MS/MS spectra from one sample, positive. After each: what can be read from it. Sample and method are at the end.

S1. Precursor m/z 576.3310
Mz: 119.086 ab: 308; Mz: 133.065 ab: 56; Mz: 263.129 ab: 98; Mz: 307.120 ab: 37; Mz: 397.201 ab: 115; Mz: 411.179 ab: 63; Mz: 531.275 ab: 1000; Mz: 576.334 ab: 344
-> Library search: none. Formula candidates: C35H46NO6+ (97% of fragment height); C28H51NO9P+ (100% of fragment height). Neutral losses: C2H7N to 531.275. Fragments with one fitting formula: 119.086 C9H11+. Eluted at 187 s.

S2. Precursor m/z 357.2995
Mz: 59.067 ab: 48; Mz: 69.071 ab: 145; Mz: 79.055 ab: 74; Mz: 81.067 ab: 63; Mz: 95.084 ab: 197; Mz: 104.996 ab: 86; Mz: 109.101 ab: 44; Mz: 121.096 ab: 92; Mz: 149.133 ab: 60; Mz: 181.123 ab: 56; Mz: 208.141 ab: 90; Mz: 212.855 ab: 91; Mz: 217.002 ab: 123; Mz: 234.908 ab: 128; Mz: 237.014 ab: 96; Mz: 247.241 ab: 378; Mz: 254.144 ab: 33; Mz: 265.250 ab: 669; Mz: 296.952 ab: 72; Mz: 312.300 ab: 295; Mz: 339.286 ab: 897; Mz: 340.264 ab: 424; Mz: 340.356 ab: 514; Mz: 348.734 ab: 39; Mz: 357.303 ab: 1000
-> Composition C21H41O4+; not identified further. Eluted at 181 s.

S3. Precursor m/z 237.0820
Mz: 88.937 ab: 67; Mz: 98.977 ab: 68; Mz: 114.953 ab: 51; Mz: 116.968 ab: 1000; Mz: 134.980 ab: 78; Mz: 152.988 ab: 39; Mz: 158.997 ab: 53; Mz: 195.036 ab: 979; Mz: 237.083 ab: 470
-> Reads as calcium adduct ion (CaC8H21O3S+). Confidence 0.93. Eluted at 181 s.

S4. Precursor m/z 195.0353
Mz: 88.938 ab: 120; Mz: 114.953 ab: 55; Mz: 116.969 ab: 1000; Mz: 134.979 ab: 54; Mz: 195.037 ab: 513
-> Likely inorganic or metal-containing ion. Confidence 0.80. Eluted at 179 s.

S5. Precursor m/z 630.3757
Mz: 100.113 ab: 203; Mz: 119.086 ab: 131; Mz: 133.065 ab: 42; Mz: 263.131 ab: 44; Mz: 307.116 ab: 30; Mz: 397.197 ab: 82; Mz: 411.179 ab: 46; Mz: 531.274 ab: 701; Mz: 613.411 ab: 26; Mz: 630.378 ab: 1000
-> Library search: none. Formula candidates: C32H57NO9P+ (80% of fragment height). Fragments with one fitting formula: 119.086 C9H11+, 100.113 C6H14N+. Eluted at 181 s.

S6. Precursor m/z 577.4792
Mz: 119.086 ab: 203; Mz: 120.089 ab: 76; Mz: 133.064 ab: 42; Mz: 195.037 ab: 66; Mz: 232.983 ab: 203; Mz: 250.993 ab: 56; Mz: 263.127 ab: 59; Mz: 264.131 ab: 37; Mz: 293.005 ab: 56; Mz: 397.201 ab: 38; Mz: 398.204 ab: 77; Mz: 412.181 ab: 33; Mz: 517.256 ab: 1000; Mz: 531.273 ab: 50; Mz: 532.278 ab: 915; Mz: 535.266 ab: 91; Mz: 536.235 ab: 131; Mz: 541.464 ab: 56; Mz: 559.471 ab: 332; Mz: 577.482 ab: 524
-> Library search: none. No formula scored well. Neutral losses: H2O to 559.471. Fragments with one fitting formula: 119.086 C9H11+. Eluted at 193 s.

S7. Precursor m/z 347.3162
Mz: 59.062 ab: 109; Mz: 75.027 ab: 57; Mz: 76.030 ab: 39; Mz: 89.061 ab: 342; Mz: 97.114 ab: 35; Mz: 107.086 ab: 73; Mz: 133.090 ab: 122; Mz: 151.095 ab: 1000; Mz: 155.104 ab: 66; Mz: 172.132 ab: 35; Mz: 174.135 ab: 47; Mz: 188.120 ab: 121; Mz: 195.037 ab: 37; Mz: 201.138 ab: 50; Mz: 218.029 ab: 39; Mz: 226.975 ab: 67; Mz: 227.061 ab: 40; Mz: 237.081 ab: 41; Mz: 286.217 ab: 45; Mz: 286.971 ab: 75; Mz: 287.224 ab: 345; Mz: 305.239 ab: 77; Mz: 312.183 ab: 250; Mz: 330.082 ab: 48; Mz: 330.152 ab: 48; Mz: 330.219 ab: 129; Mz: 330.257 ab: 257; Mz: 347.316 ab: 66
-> Best ion formula, uncertain: C20H43O4+. Confidence 0.56. Eluted at 167 s.
Structure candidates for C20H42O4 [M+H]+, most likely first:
- 2-[2-(2-tetradecoxyethoxy)ethoxy]ethanol, CCCCCCCCCCCCCCOCCOCCOCCO, p=40%
- none of these, p=60%
Peaks:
- 107.086 C8H11+
- 151.095 C6H15O4+
- 347.316 C20H43O4+ (precursor)

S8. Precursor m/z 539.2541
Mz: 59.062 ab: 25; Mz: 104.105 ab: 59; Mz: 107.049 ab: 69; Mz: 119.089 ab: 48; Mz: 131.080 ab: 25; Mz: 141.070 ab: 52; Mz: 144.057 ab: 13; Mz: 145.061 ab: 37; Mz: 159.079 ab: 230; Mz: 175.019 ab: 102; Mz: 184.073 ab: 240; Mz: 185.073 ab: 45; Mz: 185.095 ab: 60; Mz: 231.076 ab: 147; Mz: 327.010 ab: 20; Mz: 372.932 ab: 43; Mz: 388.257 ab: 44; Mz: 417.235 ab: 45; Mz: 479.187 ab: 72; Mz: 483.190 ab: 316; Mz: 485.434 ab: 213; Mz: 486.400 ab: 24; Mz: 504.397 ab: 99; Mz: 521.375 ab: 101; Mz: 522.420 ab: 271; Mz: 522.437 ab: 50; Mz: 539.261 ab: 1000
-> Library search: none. No formula scored well. Neutral losses: C4H8 to 483.190. Fragments with one fitting formula: 59.062 C2H7N2+. Eluted at 185 s.

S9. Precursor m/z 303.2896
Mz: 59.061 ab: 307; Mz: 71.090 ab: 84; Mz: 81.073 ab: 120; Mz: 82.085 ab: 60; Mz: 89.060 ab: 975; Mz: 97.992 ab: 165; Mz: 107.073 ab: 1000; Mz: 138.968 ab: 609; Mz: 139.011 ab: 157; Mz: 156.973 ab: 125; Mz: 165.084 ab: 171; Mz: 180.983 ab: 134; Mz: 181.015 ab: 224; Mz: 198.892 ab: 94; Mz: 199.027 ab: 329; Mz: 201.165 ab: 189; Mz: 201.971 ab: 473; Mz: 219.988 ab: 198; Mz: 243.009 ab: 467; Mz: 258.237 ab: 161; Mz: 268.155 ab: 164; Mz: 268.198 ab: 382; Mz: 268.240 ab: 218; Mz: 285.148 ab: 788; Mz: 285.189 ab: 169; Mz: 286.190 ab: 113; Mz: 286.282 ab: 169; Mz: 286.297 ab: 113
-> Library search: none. No formula scored well. Fragments with one fitting formula: 89.060 C4H9O2+, 59.061 C2H7N2+. Commonly read as 89.060 (polyethylene glycol unit), though other structures fit. Eluted at 174 s.

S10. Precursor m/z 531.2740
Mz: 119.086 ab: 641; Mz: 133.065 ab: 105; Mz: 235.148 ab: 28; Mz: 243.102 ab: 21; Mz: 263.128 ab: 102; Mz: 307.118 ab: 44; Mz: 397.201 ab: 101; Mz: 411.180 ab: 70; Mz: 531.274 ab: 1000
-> Best ion formula, uncertain: C33H39O6+. This ion alone may not settle the call. Confidence 0.61. Eluted at 171 s.
Peaks:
- 119.086 C9H11+
- 133.065 C9H9O+
- 235.148 C18H19+
- 263.128 C15H19O4+
- 307.118 C16H19O6+
- 397.201 C24H29O5+
- 411.180 C24H27O6+
- 531.274 C33H39O6+ (precursor)

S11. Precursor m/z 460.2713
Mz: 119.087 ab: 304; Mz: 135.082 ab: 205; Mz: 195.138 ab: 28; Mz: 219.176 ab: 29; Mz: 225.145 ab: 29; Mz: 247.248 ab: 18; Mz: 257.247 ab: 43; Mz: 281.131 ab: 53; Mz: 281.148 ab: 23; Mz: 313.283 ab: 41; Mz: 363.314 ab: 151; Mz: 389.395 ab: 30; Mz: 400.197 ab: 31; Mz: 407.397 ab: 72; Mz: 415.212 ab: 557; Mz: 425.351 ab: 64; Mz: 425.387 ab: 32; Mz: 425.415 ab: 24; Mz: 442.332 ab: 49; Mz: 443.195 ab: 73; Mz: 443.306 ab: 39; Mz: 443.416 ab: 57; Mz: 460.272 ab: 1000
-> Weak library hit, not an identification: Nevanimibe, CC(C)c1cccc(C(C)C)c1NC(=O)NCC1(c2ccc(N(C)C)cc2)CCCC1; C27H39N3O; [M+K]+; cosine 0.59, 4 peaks. No formula scored well. Fragments with one fitting formula: 119.087 C9H11+. Eluted at 184 s.

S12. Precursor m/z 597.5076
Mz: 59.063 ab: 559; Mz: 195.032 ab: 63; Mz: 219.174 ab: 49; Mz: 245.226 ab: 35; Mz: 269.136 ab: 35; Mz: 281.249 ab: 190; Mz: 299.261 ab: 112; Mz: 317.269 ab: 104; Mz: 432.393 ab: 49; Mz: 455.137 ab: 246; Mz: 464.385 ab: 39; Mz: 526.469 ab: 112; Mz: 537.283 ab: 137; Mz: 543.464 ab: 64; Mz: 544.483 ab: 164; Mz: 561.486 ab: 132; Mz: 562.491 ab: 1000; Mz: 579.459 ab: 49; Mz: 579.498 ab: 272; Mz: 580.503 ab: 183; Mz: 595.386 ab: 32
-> Best ion formula, uncertain: C36H69O6+. Eluted at 183 s.

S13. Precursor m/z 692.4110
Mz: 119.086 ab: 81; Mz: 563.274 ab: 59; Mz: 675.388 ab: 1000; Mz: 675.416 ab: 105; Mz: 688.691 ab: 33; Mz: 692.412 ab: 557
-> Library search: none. Formula candidates: C36H58N3O10+ (88% of fragment height). Neutral losses: NH3 to 675.388. Fragments with one fitting formula: 119.086 C9H11+. Eluted at 164 s.

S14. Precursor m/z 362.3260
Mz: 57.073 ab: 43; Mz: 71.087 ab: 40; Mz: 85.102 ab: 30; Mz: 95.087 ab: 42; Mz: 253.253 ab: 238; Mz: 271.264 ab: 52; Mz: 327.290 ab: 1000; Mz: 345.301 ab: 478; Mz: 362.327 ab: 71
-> Probably MG 17:0, C20H40O4, as [M+NH4]+. Confidence 0.83. Eluted at 195 s.
Peaks:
- 95.087 C7H11+
- 253.253 C17H33O+
- 271.264 C17H35O2+ loss of C3H9NO2
- 327.290 C20H39O3+ loss of H2O + NH3
- 345.301 C20H41O4+ loss of NH3
- 362.327 C20H44NO4+ (precursor)

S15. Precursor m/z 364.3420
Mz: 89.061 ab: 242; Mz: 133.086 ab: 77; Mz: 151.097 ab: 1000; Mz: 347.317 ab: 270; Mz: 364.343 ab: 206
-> [M+NH4]+ of C20H42O4; probably 2-[2-(2-tetradecoxyethoxy)ethoxy]ethanol, CCCCCCCCCCCCCCOCCOCCOCCO or a near isomer. Confidence 0.72. Eluted at 168 s.
Structure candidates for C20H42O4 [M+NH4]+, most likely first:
- 2-[2-(2-tetradecoxyethoxy)ethoxy]ethanol, CCCCCCCCCCCCCCOCCOCCOCCO, p=72%
- none of these, p=28%
Peaks:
- 151.097 C6H15O4+
- 347.317 C20H43O4+ loss of NH3
- 364.343 C20H46NO4+ (precursor)

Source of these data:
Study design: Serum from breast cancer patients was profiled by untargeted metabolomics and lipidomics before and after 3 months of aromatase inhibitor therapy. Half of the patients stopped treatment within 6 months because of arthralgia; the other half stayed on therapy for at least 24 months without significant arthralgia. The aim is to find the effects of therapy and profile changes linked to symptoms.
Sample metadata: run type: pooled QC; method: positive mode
Data set: Metabolomics Workbench ST000695 - GNPS - Pilot metabolomics study of aromatase inhibitor associated arthralgias
Keywords: Metabolomics Workbench, ST000695, MS analysis
Accession: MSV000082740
